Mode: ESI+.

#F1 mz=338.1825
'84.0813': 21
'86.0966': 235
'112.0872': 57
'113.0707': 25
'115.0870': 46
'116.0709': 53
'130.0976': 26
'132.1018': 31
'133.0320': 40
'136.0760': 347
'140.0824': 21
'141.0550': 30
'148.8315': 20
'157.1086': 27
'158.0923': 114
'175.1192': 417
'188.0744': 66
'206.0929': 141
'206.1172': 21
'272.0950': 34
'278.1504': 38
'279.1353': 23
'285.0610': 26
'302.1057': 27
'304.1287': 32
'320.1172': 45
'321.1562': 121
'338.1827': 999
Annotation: Likely Kyotorphin, N=C(N)NCCCC(NC(=O)C(N)Cc1ccc(O)cc1)C(=O)O or a close isomer (C15H23N5O4, [M+H]+). Likely class: Carboxylic acids and derivatives. tR 0.6 min.
Assigned peaks: 338.1827: C15H24N5O4+ precursor; 321.1562: C15H21N4O4+ loss of NH3; 279.1353: C14H19N2O4+ loss of CH5N3; 278.1504: C14H20N3O3+ loss of CH4N2O; 206.1172: C12H16NO2+ loss of C3H8N4O2; 206.0929: C10H12N3O2+ loss of C5H12N2O2; 175.1192: C6H15N4O2+ loss of C9H9NO2; 158.0923: C6H12N3O2+ loss of C9H12N2O2; 157.1086: C6H13N4O+ loss of C9H11NO3; 141.0550: C7H9O3+ loss of C8H15N5O; 140.0824: C6H10N3O+ loss of C9H14N2O3; 136.0760: C8H10NO+; 132.1018: C6H14NO2+; 130.0976: C5H12N3O+; 116.0709: C5H10NO2+; 115.0870: C5H11N2O+; 113.0707: C5H9N2O+; 112.0872: C5H10N3+; 86.0966: C5H12N+; 84.0813: C5H10N+
Candidates for C15H23N5O4 [M+H]+, with the chance of each: Kyotorphin, N=C(N)NCCCC(NC(=O)C(N)Cc1ccc(O)cc1)C(=O)O 0.72; Arginyltyrosine, N=C(N)NCCCC(N)C(=O)NC(Cc1ccc(O)cc1)C(=O)O 0.07; NC(N)=NCCCC(N)C(=O)OC(=O)C(N)Cc1ccc(O)cc1 0.03; other 0.18

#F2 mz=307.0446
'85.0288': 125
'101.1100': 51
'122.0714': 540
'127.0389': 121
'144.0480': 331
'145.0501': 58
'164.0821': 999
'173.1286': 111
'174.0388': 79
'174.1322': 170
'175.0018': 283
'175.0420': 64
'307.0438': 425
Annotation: Tentatively Inosine, O=c1nc[nH]c2c1ncn2C1OC(CO)C(O)C1O (C10H12N4O5, [M+K]+). Another ion of the same compound would help confirm this. tR 0.7 min.
Assigned peaks: 307.0438: C10H12KN4O5+ precursor; 175.0018: C5H4KN4O+ loss of C5H8O4; 164.0821: C8H10N3O+ loss of C2H2KNO4; 122.0714: C6H8N3+ loss of C4H4KNO5; 85.0288: C4H5O2+

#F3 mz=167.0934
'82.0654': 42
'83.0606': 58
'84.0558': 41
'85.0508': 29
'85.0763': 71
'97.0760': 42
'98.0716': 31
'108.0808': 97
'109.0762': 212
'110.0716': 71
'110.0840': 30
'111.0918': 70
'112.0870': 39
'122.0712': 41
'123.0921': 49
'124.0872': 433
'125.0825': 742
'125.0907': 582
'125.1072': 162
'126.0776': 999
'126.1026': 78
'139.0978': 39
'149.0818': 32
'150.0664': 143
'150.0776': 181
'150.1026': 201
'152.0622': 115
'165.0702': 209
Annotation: Losses from the precursor: NH3 to 150.0664, C2H2O to 125.0825, HNCO to 124.0872. Fragments with one fitting formula: 125.0825 C5H9N4+, 124.0872 C6H10N3+, 111.0918 C6H11N2+, 110.0716 C5H8N3+, 109.0762 C6H9N2+, 108.0808 C7H10N+, 85.0763 C4H9N2+, 83.0606 C4H7N2+. tR 8.4 min.

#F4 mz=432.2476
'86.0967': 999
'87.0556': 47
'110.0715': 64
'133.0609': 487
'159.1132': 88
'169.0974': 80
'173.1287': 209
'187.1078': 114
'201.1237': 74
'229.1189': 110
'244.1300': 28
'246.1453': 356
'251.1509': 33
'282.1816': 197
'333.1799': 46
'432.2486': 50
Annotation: Tentative composition C18H34N5O7+. The call may need more than this one scan. tR 2.0 min.
Assigned peaks: 432.2486: C18H34N5O7+ precursor; 282.1816: C14H24N3O3+ loss of C4H10N2O4; 246.1453: C10H20N3O4+ loss of C8H14N2O3; 229.1189: C10H17N2O4+; 201.1237: C9H17N2O3+; 187.1078: C8H15N2O3+; 173.1287: C8H17N2O2+; 169.0974: C8H13N2O2+; 159.1132: C7H15N2O2+; 133.0609: C4H9N2O3+; 110.0715: C5H8N3+; 87.0556: C3H7N2O+; 86.0967: C5H12N+

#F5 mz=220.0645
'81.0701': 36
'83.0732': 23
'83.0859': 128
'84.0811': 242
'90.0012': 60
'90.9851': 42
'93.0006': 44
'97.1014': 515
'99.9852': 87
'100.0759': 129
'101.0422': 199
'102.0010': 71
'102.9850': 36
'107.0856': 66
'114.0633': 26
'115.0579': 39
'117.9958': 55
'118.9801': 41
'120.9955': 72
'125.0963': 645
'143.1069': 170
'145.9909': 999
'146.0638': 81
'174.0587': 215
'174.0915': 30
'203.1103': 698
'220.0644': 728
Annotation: Losses from the precursor: CH2O2 to 174.0587. Fragments with one fitting formula: 125.0963 C8H13O+, 100.0759 C5H10NO+, 97.1014 C7H13+, 84.0811 C5H10N+, 83.0859 C6H11+. Often a marker: 84.0811 (lysine or pipecolate immonium); isomers are possible. tR 2.5 min.

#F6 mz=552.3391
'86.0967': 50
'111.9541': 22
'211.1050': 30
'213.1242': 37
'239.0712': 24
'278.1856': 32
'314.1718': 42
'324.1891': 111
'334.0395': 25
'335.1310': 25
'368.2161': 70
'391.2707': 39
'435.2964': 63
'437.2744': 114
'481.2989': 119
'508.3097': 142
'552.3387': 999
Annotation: Ion C25H47N5NaO7+, likely [M+Na]+ of C25H47N5O7; structure open. Likely class: Carboxylic acids and derivatives. Another ion of the same compound would help confirm this. tR 2.3 min.
Assigned peaks: 552.3387: C25H47N5NaO7+ precursor; 508.3097: C23H43N5NaO6+ loss of C2H4O; 481.2989: C22H42N4NaO6+ loss of C3H5NO; 437.2744: C20H38N4NaO5+ loss of C5H9NO2; 239.0712: C15H11O3+; 213.1242: C10H17N2O3+; 86.0967: C5H12N+

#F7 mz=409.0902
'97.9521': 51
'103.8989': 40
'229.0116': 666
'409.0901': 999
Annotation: Ion C20H18NaO8+, likely [M+Na]+ of C20H18O8; structure open. Likely class: Coumarinolignans. tR 3.1 min.
Assigned peaks: 409.0901: C20H18NaO8+ precursor; 229.0116: C10H6NaO5+ loss of C10H12O3
Candidates for C20H18O8 [M+Na]+, with the chance of each: Cleomiscosin A, COc1cc(C2Oc3c(OC)cc4ccc(=O)oc4c3OC2CO)ccc1O 0.30; Cleomiscosin B, COc1cc(C2Oc3c(c(OC)cc4ccc(=O)oc34)OC2CO)ccc1O 0.10; COc1cc(O)cc(C2Oc3c(c(OC)cc4ccc(=O)oc34)OC2CO)c1 0.06; COc1cc(C2Oc3c(c(CO)cc4ccc(=O)oc34)OC2CO)ccc1O 0.05; COc1cc(C2Oc3c(CO)cc4ccc(=O)oc4c3OC2CO)ccc1O 0.05; other 0.44

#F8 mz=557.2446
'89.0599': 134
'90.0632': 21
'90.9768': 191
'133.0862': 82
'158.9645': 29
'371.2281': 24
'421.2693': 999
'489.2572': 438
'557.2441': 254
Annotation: Fragments with one fitting formula: 133.0862 C6H13O3+, 89.0599 C4H9O2+. tR 6.8 min.

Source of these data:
Organism or sample type: Mus musculus
Instrument: Q Exactive
Sample: material: feces
Project: IHCair BSH mouse fecal QE
